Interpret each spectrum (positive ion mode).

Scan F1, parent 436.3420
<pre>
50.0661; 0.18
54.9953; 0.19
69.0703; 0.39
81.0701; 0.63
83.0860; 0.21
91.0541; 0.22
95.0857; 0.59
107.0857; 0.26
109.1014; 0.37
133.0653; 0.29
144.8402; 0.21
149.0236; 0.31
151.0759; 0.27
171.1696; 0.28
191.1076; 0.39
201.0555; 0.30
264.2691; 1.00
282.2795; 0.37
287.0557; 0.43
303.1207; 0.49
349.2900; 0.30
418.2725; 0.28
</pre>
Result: Assigned ions: 264.2691 C18H34N+, 95.0857 C7H11+, 81.0701 C6H9+. Likely formula C26H45NO4 ([M+H]+, ion C26H46NO4+). RT 303 s.
Candidates, with the chance of each: Maxacalcitol, C=C1C(=CC=C2CCCC3(C)C2CCC3C(C)OCCC(C)(C)O)CC(O)CC1O as [M+NH4]+, p=8%; CCCCCCC(O)CCCCCCCCCCC(=O)NCc1ccc(O)c(OC)c1 as [M+H]+, p=3%; CCCCCCCCCCCCCCCCCC(=O)NCC(O)c1ccc(O)c(O)c1 as [M+H]+ (in silico), p=3%; other, p=86%

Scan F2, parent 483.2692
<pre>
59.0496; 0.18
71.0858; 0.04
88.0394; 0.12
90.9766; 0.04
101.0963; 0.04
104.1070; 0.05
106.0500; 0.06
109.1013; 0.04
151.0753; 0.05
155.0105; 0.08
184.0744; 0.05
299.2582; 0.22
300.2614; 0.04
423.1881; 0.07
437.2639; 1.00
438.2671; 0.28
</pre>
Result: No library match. Formula: undetermined. Losses from the precursor: CH2O2 to 437.2639. By mass alone: 106.0500 C3H8NO3+, 88.0394 C3H6NO2+, 59.0496 C3H7O+. RT 304 s.

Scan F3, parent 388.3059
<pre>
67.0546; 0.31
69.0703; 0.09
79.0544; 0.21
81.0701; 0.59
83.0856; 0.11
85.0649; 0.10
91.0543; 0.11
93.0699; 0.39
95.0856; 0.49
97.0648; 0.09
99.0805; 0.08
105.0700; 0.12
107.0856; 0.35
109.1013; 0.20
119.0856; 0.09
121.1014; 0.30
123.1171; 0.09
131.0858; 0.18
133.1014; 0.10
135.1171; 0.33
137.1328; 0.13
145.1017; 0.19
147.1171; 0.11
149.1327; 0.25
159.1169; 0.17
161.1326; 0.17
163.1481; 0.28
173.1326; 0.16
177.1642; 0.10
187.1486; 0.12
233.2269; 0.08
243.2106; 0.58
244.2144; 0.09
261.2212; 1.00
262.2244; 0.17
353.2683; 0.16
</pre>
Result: Fragments: 261.2212 C18H29O+, 81.0701 C6H9+. Likely formula C21H38O5 ([M+NH4]+, ion C21H42NO5+). RT 305 s.

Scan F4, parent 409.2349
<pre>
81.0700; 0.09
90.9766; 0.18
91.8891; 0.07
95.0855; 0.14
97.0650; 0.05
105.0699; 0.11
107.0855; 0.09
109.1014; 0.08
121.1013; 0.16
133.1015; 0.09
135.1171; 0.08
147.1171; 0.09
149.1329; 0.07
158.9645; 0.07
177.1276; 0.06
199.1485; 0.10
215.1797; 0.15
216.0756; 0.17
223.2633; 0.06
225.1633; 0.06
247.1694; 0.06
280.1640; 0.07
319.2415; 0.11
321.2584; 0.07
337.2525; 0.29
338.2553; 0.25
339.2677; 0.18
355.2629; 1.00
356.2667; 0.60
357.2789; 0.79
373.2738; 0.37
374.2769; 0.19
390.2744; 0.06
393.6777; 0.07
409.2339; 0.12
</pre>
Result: Best ion formula, uncertain: C21H38KO5+. This ion alone may not settle the call. Some main peaks are unassigned, so the spectrum may be mixed. RT 305 s.

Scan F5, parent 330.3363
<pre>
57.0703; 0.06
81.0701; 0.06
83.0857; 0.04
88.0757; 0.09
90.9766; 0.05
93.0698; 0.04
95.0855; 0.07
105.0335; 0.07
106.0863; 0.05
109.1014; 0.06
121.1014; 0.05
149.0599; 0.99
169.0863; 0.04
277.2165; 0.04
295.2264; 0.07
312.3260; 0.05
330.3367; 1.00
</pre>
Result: Fragments: 312.3260 C20H42NO+, 121.1014 C9H13+, 109.1014 C8H13+, 95.0855 C7H11+, 81.0701 C6H9+, 57.0703 C4H9+. Likely formula C20H40O2 ([M+NH4]+, ion C20H44NO2+). RT 305 s.

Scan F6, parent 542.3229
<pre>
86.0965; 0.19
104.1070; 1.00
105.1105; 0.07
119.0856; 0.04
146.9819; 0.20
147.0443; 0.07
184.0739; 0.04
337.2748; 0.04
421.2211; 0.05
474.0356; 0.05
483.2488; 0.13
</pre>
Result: Peaks explained: 483.2488 C23H41NaO7P+, 146.9819 C2H5NaO4P+, 104.1070 C5H14NO+, 86.0965 C5H12N+. Likely formula C26H50NO7P ([M+Na]+, ion C26H50NNaO7P+). Class: Glycerophospholipids. RT 306 s.

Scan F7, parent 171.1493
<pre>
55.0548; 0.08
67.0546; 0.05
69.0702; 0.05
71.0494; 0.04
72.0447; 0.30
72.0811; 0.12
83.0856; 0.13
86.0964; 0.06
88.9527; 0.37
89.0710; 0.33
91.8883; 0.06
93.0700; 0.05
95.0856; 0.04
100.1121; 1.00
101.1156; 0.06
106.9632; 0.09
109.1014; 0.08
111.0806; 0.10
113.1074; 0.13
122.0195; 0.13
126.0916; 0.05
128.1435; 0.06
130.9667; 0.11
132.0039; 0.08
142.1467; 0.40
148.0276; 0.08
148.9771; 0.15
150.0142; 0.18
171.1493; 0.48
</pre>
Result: Fragment formulas: 100.1121 C6H14N+, 89.0710 C3H9N2O+. Likely formula C9H18N2O ([M+H]+, ion C9H19N2O+). RT 308 s.

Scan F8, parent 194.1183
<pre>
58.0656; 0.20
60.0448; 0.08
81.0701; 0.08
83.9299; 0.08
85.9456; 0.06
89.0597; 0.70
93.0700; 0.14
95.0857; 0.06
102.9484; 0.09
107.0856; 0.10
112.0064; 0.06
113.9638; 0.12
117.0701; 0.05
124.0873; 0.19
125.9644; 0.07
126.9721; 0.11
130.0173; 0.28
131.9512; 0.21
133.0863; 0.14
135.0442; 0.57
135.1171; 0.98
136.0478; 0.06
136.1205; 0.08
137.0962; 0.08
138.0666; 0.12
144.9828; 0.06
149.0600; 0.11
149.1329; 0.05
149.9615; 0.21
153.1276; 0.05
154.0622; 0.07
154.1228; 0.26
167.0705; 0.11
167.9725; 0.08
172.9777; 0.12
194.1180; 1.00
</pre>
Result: Best ion formula, uncertain: C11H16NO2+. A better scan would help confirm this. RT 308 s.
Candidates, with the chance of each: (3-carboxyphenyl)methyl-trimethylazanium, C[N+](C)(C)Cc1cccc(C(=O)O)c1 as [M]+, p=18%; (4-carboxyphenyl)methyl-trimethylazanium, C[N+](C)(C)Cc1ccc(C(=O)O)cc1 as [M]+, p=9%; 1,3-Benzodioxolylbutanamine, CCC(N)Cc1ccc2c(c1)OCO2 as [M+H]+, p=4%; other, p=69%

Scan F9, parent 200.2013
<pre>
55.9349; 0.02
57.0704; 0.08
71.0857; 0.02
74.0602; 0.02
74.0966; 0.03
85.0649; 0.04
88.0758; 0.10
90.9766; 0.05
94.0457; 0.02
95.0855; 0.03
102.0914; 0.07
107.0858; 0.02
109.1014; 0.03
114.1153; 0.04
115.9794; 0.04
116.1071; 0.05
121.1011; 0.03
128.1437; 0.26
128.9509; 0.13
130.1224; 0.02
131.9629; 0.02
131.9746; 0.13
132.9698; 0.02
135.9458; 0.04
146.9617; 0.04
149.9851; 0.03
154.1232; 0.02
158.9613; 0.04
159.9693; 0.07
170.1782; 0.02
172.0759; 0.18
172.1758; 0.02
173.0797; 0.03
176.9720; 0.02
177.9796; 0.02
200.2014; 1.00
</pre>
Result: Best ion formula, uncertain: C12H26NO+. RT 309 s.

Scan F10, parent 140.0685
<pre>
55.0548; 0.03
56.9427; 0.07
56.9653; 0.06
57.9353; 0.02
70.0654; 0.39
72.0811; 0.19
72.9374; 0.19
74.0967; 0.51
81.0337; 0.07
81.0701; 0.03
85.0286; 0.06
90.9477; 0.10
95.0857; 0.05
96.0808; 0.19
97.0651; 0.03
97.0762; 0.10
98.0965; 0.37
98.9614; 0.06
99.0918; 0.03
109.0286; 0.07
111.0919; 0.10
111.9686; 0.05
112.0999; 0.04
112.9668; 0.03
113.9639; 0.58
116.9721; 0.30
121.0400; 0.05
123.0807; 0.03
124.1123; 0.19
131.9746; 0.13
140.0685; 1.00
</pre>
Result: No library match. Formula: undetermined. By mass alone: 72.0811 C4H10N+, 70.0654 C4H8N+. Commonly read as 70.0654 (proline immonium), though other structures fit. RT 310 s.

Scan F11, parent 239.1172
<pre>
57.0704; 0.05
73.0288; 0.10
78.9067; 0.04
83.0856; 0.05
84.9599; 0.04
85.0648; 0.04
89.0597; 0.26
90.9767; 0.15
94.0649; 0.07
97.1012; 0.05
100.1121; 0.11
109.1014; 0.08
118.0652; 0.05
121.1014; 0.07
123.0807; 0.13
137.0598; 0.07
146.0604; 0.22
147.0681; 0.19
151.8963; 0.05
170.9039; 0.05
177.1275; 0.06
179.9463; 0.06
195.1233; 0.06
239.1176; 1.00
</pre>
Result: Best ion formula, uncertain: C15H15N2O+. A better scan would help confirm this. RT 312 s.

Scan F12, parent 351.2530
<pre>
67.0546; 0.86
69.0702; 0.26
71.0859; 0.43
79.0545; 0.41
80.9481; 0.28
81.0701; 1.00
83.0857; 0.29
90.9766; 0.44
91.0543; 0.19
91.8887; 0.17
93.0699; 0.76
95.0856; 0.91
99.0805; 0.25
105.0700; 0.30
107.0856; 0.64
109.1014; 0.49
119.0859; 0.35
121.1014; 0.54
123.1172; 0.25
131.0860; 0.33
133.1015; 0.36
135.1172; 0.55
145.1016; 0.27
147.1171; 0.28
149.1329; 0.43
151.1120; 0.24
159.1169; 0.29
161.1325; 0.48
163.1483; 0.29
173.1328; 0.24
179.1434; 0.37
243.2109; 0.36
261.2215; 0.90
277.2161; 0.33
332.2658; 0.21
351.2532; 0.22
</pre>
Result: Tentatively the lipid MG 18:3;O (C21H36O5, [M+H-H2O]+). RT 313 s.

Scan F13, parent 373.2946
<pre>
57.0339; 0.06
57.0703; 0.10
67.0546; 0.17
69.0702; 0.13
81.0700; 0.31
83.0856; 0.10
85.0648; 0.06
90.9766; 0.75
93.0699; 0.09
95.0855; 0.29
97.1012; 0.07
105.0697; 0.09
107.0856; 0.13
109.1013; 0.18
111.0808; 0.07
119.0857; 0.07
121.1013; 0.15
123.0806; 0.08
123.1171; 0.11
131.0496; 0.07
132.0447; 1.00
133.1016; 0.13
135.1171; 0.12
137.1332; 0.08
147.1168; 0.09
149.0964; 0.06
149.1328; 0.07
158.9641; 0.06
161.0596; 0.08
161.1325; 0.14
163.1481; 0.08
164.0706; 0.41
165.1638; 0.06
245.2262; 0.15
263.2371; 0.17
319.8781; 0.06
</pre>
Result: Fragment formulas: 109.1013 C8H13+, 95.0855 C7H11+, 81.0700 C6H9+. Best ion formula, uncertain: C21H41O5+. RT 313 s.

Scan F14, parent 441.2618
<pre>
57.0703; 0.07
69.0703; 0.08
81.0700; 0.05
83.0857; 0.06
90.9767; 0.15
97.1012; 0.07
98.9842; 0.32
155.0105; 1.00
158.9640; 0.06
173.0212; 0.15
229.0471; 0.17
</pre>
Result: Peaks explained: 155.0105 C3H8O5P+, 98.9842 H4O4P+. Tentatively the lipid LPG O-14:1 (C20H41O8P, [M+H]+). RT 314 s.

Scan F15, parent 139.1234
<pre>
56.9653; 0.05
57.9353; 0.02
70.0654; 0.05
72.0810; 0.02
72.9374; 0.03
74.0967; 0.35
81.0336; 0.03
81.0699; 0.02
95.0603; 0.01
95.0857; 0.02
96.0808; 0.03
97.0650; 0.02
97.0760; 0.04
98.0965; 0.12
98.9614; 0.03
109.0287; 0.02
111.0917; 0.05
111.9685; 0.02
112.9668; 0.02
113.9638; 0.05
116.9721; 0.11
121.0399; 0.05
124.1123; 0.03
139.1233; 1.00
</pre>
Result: Best ion formula, uncertain: C8H15N2+. This spectrum alone may not be enough to confirm it. RT 315 s.

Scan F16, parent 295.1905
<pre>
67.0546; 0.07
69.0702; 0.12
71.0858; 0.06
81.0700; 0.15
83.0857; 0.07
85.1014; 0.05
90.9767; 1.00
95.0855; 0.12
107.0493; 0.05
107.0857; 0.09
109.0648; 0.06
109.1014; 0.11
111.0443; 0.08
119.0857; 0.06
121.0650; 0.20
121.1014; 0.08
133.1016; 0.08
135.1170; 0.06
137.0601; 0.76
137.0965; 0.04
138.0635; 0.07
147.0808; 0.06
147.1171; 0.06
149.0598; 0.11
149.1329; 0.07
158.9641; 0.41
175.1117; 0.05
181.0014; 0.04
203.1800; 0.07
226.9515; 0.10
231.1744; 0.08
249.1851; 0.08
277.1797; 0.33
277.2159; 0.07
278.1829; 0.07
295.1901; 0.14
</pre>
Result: Ion formula C17H27O4+; adduct and structure open. RT 315 s.
